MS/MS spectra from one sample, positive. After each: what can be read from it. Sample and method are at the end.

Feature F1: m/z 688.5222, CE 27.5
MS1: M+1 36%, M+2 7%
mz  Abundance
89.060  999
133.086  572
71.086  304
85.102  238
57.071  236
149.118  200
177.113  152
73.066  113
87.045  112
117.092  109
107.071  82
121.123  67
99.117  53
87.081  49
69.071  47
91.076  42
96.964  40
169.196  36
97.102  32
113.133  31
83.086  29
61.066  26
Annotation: [M+NH4]+ of C34H70O12; a weak lead is CCCCCCCCCCCCOCCOCCOCCOCCOCCOCCOCCOCCOCCOCCOCCO or something close to it. Likely class: Organooxygen compounds. tR 2.7 min.
Annotated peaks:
57.071: C4H9+
69.071: C5H9+
71.086: C5H11+
73.066: C4H9O+
85.102: C6H13+
87.045: C4H7O2+
87.081: C5H11O+
89.060: C4H9O2+
91.076: C4H11O2+
99.117: C7H15+
107.071: C4H11O3+
117.092: C6H13O2+
133.086: C6H13O3+
149.118: C7H17O3+
177.113: C8H17O4+
Chance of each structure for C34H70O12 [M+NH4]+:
CCCCCCCCCCCCOCCOCCOCCOCCOCCOCCOCCOCCOCCOCCOCCO (0.56)
none of these (0.44)

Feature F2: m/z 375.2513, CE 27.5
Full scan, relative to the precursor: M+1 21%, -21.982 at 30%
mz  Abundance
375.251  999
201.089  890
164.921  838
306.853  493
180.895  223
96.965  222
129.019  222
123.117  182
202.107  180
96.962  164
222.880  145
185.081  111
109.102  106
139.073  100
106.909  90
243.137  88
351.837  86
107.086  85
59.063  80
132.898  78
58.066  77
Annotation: The ion is C21H36NaO4+. Another ion of the same compound would help confirm this. tR 2.7 min.

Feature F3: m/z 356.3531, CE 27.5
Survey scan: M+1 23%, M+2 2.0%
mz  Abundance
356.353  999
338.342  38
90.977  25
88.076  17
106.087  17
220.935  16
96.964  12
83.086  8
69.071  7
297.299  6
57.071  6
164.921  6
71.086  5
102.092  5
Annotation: Tentative composition C22H46NO2+. tR 2.8 min.
Annotated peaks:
57.071: C4H9+
69.071: C5H9+
71.086: C5H11+
83.086: C6H11+
88.076: C4H10NO+
102.092: C5H12NO+
106.087: C4H12NO2+
338.342: C22H44NO+
356.353: precursor

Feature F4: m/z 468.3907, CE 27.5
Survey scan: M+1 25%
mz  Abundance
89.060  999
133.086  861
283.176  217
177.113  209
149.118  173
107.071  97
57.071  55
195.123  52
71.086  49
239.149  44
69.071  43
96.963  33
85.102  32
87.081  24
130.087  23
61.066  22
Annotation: Ion C24H54NO7+, likely [M+NH4]+ of C24H50O7; structure open. tR 2.8 min.
Annotated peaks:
57.071: C4H9+
69.071: C5H9+
71.086: C5H11+
107.071: C4H11O3+
149.118: C7H17O3+
195.123: C8H19O5+
239.149: C10H23O6+
283.176: C12H27O7+
Chance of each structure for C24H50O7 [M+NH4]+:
Hexaethylene glycol monododecyl ether, CCCCCCCCCCCCOCCOCCOCCOCCOCCOCCO (0.38)
CCCCCCCCCCC(C)OCCOCCOCCOCCOCCOCCO (in silico) (0.05)
none of these (0.57)

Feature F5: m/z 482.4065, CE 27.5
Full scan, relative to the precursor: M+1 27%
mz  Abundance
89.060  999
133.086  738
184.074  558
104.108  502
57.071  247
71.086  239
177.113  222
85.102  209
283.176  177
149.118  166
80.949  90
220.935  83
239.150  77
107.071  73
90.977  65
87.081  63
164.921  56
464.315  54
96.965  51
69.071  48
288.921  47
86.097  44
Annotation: By mass alone: 149.118 C7H17O3+, 133.086 C6H13O3+, 107.071 C4H11O3+, 104.108 C5H14NO+, 89.060 C4H9O2+, 87.081 C5H11O+, 85.102 C6H13+. No confident formula. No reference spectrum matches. tR 2.8 min.

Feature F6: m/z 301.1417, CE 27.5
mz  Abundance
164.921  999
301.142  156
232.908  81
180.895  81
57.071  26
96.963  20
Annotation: The ion is C16H22NaO4+. Another ion of the same compound would help confirm this. Much of the strong signal is not assigned to this ion. The spectrum may be mixed. tR 2.8 min.

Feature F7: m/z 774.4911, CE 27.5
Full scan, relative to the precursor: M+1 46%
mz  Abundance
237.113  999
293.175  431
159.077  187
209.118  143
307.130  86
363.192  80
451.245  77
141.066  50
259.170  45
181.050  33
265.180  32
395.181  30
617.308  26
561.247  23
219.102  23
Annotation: By mass alone: 159.077 C6H11N2O3+, 141.066 C6H9N2O2+. No confident formula. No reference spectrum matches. tR 2.8 min.

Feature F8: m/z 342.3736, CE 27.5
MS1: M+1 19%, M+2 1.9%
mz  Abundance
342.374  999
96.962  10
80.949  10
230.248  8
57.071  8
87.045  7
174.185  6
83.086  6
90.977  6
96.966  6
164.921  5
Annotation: Tentative composition C22H48NO+. tR 2.8 min.

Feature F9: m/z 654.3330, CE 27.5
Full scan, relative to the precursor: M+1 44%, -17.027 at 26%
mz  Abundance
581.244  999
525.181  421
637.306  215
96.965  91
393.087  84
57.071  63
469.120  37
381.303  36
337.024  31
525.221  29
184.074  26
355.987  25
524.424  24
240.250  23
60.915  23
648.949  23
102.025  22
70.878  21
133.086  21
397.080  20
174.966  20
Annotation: Tentative composition C33H54NO8P2+. tR 2.8 min.
Annotated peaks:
57.071: C4H9+
393.087: C15H23O8P2+
525.181: C25H35O8P2+
581.244: C29H43O8P2+
637.306: C33H51O8P2+
Chance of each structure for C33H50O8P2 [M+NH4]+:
CC(C)(C)c1ccc(OP2(=O)OCC3(CO2)COP(=O)(Oc2ccc(C(C)(C)C)cc2C(C)(C)C)OC3)c(C(C)(C)C)c1 (0.28)
none of these (0.72)

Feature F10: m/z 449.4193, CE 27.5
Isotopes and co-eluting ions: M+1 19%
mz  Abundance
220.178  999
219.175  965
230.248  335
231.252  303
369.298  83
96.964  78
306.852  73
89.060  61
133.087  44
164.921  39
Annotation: The ion is C29H54NO2+. What was isolated is the M+1 isotope of that ion. tR 2.8 min.

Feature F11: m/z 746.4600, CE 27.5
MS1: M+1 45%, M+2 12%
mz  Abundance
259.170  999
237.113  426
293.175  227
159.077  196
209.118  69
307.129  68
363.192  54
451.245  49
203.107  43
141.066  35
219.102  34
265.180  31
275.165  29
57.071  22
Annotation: Tentative composition C40H64N3O10+. tR 2.8 min.
Annotated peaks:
159.077: C6H11N2O3+
203.107: C13H15O2+
209.118: C12H17O3+
237.113: C13H17O4+
259.170: C17H23O2+
293.175: C17H25O4+
307.129: C15H19N2O5+
363.192: C19H27N2O5+
451.245: C23H35N2O7+

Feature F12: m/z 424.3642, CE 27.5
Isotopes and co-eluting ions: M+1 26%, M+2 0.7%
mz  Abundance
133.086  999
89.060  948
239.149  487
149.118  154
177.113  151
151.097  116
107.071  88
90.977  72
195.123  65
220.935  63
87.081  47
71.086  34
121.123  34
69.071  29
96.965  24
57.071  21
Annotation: Likely Laureth-5, CCCCCCCCCCCCOCCOCCOCCOCCOCCO or a close isomer (C22H46O6, [M+NH4]+). Likely class: Organooxygen compounds. tR 2.9 min.
Annotated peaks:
87.081: C5H11O+
107.071: C4H11O3+
149.118: C7H17O3+
151.097: C6H15O4+
195.123: C8H19O5+
239.149: C10H23O6+
Chance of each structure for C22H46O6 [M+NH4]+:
Laureth-5, CCCCCCCCCCCCOCCOCCOCCOCCOCCO (0.24)
CCCCCCCCCCC(C)OCCOCCOCCOCCOCCO (0.17)
CCCCCCCCCC(CC)OCCOCCOCCOCCOCCO (0.09)
CCCCCCCC(CCCC)OCCOCCOCCOCCOCCO (0.04)
none of these (0.46)

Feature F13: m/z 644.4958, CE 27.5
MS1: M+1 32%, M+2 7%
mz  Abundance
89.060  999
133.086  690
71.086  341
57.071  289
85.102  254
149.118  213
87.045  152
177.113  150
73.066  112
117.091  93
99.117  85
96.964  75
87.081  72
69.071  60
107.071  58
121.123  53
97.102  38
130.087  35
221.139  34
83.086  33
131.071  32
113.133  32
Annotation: [M+NH4]+ of C32H66O11; a weak lead is CCCCCCCCCCCCOCCOCCOCCOCCOCCOCCOCCOCCOCCOCCO or something close to it. Likely class: Organooxygen compounds. tR 2.9 min.
Annotated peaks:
57.071: C4H9+
69.071: C5H9+
71.086: C5H11+
73.066: C4H9O+
85.102: C6H13+
87.045: C4H7O2+
87.081: C5H11O+
89.060: C4H9O2+
99.117: C7H15+
107.071: C4H11O3+
117.091: C6H13O2+
133.086: C6H13O3+
149.118: C7H17O3+
177.113: C8H17O4+
Chance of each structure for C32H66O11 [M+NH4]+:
CCCCCCCCCCCCOCCOCCOCCOCCOCCOCCOCCOCCOCCOCCO (0.52)
none of these (0.48)

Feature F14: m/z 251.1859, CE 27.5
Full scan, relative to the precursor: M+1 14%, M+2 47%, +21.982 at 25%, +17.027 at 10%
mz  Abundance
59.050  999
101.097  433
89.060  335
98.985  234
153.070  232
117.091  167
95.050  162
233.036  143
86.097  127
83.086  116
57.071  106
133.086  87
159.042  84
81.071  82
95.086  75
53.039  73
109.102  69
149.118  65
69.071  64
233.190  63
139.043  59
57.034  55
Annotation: By mass alone: 149.118 C7H17O3+, 133.086 C6H13O3+, 117.091 C6H13O2+, 101.097 C6H13O+, 89.060 C4H9O2+, 86.097 C5H12N+. No confident formula. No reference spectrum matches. tR 2.9 min.

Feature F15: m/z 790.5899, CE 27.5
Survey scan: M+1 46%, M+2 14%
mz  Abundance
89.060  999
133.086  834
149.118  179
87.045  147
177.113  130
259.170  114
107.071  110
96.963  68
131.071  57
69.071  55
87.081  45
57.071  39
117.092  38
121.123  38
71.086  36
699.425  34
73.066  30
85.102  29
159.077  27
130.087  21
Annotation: Tentative composition C39H84NO14+. tR 2.9 min.
Annotated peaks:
69.071: C5H9+
87.045: C4H7O2+
87.081: C5H11O+
89.060: C4H9O2+
107.071: C4H11O3+
131.071: C6H11O3+
133.086: C6H13O3+
149.118: C7H17O3+
177.113: C8H17O4+
259.170: C17H23O2+
Chance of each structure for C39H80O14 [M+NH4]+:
CCCCCCCCCCCCCOCCOCCOCCOCCOCCOCCOCCOCCOCCOCCOCCOCCOCCO (0.47)
none of these (0.53)

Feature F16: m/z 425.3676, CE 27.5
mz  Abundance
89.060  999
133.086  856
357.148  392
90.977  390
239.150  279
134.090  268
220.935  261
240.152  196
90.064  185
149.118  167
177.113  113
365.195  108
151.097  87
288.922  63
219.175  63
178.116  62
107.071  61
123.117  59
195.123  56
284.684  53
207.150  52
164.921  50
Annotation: Likely Laureth-5, CCCCCCCCCCCCOCCOCCOCCOCCOCCO or a close isomer (C22H46O6, [M+NH4]+). Likely class: Organooxygen compounds. What was isolated is the M+1 isotope of that ion. The spectrum may be mixed. tR 2.9 min.

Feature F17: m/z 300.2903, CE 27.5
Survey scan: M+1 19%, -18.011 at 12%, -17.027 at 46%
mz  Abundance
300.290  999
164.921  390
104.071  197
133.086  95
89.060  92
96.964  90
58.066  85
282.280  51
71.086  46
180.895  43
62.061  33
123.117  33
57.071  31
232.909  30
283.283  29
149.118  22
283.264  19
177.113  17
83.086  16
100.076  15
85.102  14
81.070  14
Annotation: The ion is C18H38NO2+. tR 2.9 min.

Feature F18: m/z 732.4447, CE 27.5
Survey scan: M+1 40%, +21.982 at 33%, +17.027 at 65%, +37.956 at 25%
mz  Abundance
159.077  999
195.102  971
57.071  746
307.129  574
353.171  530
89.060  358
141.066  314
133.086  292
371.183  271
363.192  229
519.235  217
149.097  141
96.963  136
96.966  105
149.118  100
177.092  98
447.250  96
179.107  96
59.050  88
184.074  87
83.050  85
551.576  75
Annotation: By mass alone: 159.077 C6H11N2O3+, 149.118 C7H17O3+, 149.097 C10H13O+, 141.066 C6H9N2O2+, 133.086 C6H13O3+, 89.060 C4H9O2+. No confident formula. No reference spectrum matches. tR 2.9 min.

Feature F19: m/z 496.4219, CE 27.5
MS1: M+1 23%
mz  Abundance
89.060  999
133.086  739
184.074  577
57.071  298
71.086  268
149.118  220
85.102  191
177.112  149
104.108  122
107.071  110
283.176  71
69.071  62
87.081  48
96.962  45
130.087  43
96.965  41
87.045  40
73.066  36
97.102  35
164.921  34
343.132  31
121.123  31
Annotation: By mass alone: 149.118 C7H17O3+, 133.086 C6H13O3+, 107.071 C4H11O3+, 104.108 C5H14NO+, 89.060 C4H9O2+, 85.102 C6H13+. No confident formula. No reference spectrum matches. tR 2.9 min.

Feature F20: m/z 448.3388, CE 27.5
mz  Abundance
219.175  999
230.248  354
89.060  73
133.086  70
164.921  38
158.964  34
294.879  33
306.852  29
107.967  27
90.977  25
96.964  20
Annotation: By mass alone: 133.086 C6H13O3+, 89.060 C4H9O2+. Candidate ion formulas, none certain: C22H46N3O6+ 0.28. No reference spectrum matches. The spectrum may be mixed. tR 2.9 min.

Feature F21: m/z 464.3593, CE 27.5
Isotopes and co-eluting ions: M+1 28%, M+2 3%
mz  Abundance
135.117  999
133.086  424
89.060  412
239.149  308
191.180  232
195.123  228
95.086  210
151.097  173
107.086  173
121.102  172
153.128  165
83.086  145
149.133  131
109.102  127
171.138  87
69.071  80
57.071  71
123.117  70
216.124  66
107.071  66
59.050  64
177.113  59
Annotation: Tentative composition C24H50NO7+. This spectrum alone may not be enough to confirm it. tR 2.9 min.
Annotated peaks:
57.071: C4H9+
59.050: C3H7O+
69.071: C5H9+
83.086: C6H11+
95.086: C7H11+
107.071: C4H11O3+
107.086: C8H11+
109.102: C8H13+
121.102: C9H13+
123.117: C9H15+
135.117: C10H15+
149.133: C11H17+
151.097: C6H15O4+
153.128: C10H17O+
171.138: C10H19O2+
191.180: C14H23+
195.123: C8H19O5+
216.124: C10H18NO4+
239.149: C10H23O6+
Chance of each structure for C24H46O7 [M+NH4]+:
Tetraethylene glycol di(2-ethylhexanoate), CCCCC(CC)C(=O)OCCOCCOCCOCCOC(=O)C(CC)CCCC (0.48)
2-[2-[2-(2-octanoyloxyethoxy)ethoxy]ethoxy]ethyl octanoate, CCCCCCCC(=O)OCCOCCOCCOCCOC(=O)CCCCCCC (0.03)
none of these (0.49)

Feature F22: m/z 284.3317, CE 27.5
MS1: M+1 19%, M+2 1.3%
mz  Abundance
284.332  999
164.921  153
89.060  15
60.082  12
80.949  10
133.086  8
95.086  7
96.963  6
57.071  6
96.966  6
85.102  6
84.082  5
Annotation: Tentative composition C19H42N+. This spectrum alone may not be enough to confirm it. tR 2.9 min.

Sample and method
Organism: Homo sapiens
Instrument: Thermo Q Exactive Orbitrap
Clinical group: healthy
Material: adipose tissue
Extract: acetonitrile phase (polar lipids)
Sample metadata: extraction phase: ACN; chromatography: Reversed phase; Thermo Accucore C18 (150 x 2.1mm,2.6um); sample source: Abdominal WAT
Dataset: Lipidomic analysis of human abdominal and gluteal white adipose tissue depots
